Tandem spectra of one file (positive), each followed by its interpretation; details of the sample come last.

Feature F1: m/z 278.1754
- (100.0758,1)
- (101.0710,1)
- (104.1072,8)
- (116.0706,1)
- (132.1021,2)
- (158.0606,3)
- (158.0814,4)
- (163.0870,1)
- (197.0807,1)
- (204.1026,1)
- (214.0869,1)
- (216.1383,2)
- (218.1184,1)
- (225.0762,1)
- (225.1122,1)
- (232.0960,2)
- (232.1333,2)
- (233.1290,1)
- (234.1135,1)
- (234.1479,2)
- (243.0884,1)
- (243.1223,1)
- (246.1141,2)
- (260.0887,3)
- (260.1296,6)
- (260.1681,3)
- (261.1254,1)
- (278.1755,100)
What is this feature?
Ion formula C16H24NO3+; adduct and structure open. RT 45 s.

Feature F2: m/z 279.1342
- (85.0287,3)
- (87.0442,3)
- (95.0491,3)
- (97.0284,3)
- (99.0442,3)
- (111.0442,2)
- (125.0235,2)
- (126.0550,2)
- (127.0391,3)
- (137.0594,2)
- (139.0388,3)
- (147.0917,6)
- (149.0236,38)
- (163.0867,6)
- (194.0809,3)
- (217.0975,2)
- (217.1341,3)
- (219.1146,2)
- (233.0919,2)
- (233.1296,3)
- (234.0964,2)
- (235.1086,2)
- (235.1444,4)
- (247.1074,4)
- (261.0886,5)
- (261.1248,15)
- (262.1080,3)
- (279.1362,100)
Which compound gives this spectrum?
Losses from the precursor: H2O to 261.1248, CH4O to 247.1074, CO2 to 235.1444, C5H8O4 to 147.0917. By mass alone: 147.0917 C9H11N2+, 139.0388 C7H7O3+, 127.0391 C6H7O3+, 126.0550 C6H8NO2+, 125.0235 C6H5O3+, 111.0442 C6H7O2+, 99.0442 C5H7O2+, 97.0284 C5H5O2+, 95.0491 C6H7O+, 87.0442 C4H7O2+, 85.0287 C4H5O2+. No formula scored well. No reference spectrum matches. RT 49 s.

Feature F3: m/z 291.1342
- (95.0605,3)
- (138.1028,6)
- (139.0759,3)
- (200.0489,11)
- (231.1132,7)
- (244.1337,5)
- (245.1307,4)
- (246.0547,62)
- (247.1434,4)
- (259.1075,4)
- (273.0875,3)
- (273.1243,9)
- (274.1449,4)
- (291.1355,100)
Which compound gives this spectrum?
Tentative composition C15H19N2O4+. The call may need more than this one scan. RT 89 s.

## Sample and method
Source given for the study: Ocean Environmental Samples
Acquired on: Q Exactive
Method: Q Exactive LC-MS
Data set: 220420 PlumesBlooms EnvMetabOrbi
